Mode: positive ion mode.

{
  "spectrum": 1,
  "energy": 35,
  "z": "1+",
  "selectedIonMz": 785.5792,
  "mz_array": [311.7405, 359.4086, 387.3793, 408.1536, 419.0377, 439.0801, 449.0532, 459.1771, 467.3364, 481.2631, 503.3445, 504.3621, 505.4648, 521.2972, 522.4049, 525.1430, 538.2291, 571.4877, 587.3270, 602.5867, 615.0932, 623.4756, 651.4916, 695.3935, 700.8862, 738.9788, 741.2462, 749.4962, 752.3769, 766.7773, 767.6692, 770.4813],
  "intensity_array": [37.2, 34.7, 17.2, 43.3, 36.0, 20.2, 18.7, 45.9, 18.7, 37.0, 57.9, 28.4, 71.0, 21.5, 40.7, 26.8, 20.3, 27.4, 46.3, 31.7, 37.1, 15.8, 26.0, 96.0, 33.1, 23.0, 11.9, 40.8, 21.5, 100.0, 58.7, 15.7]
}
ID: Best ion formula, uncertain: C43H82N2O8P+. Much of the strong signal is not assigned to this ion. tR 79.5 min.

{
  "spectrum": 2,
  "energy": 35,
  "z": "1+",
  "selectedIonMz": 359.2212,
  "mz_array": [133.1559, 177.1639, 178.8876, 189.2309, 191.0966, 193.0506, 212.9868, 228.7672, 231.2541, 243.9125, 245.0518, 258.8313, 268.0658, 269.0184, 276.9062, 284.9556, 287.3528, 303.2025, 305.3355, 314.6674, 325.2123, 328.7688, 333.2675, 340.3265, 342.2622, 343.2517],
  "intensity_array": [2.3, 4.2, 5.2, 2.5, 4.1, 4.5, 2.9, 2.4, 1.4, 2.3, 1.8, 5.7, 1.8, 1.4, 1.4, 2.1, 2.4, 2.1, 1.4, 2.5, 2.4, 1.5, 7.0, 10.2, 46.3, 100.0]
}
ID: Best ion formula, uncertain: C22H31O4+. Much of the strong signal is not assigned to this ion. tR 78.9 min.

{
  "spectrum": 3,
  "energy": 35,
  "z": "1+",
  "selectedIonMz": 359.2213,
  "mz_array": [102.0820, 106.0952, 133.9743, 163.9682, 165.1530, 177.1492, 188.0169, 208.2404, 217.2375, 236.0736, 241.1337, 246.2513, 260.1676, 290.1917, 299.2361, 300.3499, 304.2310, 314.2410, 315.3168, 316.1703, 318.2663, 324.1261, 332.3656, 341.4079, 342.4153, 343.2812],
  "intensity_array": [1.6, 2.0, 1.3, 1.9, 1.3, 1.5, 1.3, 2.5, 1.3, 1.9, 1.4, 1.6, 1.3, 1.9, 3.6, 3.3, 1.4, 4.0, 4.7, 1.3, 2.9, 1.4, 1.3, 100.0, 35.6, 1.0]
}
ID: Best ion formula, uncertain: C22H31O4+. Much of the strong signal is not assigned to this ion. tR 79.1 min.

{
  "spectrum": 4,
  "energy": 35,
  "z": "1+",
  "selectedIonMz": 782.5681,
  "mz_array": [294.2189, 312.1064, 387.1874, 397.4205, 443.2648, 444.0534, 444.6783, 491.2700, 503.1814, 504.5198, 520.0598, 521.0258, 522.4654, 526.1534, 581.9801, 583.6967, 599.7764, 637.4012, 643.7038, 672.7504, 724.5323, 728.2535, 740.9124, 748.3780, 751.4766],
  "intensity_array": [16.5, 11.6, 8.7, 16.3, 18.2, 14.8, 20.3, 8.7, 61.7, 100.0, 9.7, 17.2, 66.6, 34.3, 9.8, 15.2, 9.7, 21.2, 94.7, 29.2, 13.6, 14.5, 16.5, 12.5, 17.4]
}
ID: Best ion formula, uncertain: C44H81NO8P+. Much of the strong signal is not assigned to this ion. tR 79.7 min.

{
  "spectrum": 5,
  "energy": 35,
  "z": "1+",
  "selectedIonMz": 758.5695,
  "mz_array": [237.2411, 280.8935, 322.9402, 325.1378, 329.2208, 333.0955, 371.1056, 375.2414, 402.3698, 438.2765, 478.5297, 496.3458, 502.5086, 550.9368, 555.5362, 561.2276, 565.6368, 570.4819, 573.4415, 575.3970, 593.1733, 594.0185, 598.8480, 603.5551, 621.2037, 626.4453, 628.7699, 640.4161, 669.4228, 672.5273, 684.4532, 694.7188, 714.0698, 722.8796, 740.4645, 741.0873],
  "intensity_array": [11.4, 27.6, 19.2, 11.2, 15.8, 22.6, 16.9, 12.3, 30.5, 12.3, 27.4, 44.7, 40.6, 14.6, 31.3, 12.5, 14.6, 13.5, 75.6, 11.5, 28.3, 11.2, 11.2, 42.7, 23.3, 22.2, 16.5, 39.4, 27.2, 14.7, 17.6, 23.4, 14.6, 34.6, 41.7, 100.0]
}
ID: Best ion formula, uncertain: C42H81NO8P+. Much of the strong signal is not assigned to this ion. tR 79.2 min.

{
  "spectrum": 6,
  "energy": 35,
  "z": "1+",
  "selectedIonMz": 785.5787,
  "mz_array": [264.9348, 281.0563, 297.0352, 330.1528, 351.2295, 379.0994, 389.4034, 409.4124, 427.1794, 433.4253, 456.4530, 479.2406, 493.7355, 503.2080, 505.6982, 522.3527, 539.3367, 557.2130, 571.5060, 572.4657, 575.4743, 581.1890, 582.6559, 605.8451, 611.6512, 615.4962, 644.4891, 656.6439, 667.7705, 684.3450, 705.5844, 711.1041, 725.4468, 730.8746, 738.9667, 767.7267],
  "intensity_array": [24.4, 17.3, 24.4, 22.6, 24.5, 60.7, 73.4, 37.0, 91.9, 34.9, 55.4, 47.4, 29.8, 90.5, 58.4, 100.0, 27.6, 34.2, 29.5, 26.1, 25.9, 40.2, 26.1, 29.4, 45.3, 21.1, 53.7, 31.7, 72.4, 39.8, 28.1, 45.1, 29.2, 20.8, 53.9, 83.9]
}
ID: Best ion formula, uncertain: C43H82N2O8P+. Much of the strong signal is not assigned to this ion. tR 79.0 min.

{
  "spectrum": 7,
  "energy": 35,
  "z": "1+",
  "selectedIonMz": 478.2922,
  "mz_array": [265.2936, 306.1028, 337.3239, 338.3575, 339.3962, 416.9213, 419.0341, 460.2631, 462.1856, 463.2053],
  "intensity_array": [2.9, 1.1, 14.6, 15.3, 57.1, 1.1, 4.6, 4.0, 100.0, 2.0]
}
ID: Best ion formula, uncertain: C23H45NO7P+. A better scan would help confirm this. Much of the strong signal is not assigned to this ion. tR 79.7 min.

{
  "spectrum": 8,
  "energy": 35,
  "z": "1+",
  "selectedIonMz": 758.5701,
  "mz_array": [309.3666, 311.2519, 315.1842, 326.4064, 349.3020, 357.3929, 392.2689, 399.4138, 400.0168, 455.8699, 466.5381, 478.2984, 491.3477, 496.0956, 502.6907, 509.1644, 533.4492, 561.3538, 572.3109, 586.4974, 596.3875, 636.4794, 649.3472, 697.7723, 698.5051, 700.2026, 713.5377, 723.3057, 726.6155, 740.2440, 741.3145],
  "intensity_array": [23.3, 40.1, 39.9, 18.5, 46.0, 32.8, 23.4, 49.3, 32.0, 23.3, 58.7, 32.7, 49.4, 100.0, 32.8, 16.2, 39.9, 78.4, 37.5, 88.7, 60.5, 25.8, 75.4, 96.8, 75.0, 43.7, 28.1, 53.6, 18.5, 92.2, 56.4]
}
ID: Best ion formula, uncertain: C42H81NO8P+. Much of the strong signal is not assigned to this ion. tR 79.8 min.

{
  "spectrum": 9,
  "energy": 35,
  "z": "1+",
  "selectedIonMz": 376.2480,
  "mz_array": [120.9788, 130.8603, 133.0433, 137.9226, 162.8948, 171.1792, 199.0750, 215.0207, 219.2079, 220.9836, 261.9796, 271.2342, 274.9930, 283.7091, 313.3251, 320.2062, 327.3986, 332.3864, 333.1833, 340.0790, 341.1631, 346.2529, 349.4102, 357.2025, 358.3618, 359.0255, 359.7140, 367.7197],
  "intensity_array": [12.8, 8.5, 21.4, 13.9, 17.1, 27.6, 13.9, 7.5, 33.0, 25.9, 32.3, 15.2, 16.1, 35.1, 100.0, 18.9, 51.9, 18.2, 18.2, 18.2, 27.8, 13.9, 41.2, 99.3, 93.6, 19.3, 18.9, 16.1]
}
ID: Best ion formula, uncertain: C22H34NO4+. Much of the strong signal is not assigned to this ion. tR 79.1 min.

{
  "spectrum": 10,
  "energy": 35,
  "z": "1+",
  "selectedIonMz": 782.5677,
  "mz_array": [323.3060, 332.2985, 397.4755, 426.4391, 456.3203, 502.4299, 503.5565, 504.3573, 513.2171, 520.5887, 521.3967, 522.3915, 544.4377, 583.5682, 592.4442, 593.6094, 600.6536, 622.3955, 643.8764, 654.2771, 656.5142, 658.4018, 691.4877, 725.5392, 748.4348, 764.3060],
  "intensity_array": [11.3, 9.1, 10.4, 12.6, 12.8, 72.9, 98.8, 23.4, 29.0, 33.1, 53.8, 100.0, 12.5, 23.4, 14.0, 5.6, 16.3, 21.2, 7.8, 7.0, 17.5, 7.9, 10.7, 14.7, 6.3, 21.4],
  "assignment": ["", "", "", "", "", "", "C36H71+", "", "", "", "C28H58O6P+", "C27H57NO6P+", "C34H58NO4+", "", "", "", "", "", "", "", "", "", "", "", "", ""]
}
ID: A weak lead: PC 36:4, C44H80NO8P, [M+H]+. Confidence 0.57. tR 78.9 min.

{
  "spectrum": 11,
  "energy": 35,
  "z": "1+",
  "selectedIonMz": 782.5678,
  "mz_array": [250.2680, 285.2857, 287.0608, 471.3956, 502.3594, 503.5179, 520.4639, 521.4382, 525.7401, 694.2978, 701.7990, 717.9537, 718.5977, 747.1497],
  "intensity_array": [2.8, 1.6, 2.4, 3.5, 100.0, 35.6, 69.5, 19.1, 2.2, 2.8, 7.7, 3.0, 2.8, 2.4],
  "assignment": ["", "", "", "", "C31H51O3P+•", "C35H67O+", "", "", "", "", "", "", "", ""]
}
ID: A weak lead: PC 36:4, C44H80NO8P, [M+H]+. Confidence 0.58. tR 79.5 min.

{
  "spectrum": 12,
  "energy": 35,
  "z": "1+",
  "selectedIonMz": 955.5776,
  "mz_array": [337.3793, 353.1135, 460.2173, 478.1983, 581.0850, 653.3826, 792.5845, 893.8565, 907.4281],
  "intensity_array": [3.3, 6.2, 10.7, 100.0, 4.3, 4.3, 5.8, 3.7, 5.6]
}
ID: A weak lead: LPE 18:2, C23H44NO7P, [2M+H]+. This ion alone may not settle the call. Confidence 0.55. tR 79.7 min.

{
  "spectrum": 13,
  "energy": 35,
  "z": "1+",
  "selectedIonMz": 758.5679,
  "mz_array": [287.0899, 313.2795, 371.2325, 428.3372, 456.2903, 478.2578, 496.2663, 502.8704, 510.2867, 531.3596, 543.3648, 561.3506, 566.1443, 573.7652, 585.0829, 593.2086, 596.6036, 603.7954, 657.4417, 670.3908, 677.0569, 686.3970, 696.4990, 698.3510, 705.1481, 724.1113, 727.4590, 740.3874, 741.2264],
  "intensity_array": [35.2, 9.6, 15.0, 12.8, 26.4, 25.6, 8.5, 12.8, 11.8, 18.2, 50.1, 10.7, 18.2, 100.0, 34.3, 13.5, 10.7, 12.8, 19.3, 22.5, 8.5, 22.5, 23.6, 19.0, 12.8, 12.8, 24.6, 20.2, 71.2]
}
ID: Best ion formula, uncertain: C42H81NO8P+. Much of the strong signal is not assigned to this ion. tR 79.8 min.

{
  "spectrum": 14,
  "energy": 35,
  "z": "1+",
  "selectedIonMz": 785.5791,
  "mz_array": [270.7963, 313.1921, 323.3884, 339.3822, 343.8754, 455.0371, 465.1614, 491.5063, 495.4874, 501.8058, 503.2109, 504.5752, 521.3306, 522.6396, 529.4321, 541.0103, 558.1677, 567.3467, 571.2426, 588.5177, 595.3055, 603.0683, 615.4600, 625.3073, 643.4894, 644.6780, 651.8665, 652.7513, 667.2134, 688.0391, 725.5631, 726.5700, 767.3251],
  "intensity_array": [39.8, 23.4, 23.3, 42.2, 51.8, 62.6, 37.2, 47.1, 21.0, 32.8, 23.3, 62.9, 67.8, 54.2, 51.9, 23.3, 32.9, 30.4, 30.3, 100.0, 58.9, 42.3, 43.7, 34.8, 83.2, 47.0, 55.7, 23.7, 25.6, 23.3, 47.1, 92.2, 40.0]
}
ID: Best ion formula, uncertain: C43H82N2O8P+. Much of the strong signal is not assigned to this ion. tR 79.8 min.

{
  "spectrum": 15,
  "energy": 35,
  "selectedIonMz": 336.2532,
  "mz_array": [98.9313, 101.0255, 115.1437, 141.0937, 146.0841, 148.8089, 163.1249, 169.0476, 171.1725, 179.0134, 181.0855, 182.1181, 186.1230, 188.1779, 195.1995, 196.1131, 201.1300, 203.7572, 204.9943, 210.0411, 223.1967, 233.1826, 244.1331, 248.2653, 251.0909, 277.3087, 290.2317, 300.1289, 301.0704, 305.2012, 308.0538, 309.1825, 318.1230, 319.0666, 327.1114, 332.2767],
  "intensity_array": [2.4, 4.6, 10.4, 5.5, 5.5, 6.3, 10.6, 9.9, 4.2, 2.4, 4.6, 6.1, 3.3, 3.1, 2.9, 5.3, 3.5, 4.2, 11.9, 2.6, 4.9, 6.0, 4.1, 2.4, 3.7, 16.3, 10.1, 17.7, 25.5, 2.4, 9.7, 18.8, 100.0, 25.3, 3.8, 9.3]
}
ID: Best ion formula, uncertain: C20H34NO3+. Much of the strong signal is not assigned to this ion. tR 79.7 min.

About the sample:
Listed for the study as a whole: Petroselinum crispum, blank sample
MS platform: LTQ-FT (Thermo Fisher Scientific)
This injection: tissue: shoot; organism: Petroselinum crispum; cultivar: Paramount; treatment: greenhouse grown, 34S labeled
Study: LC-MS analysis of parsley
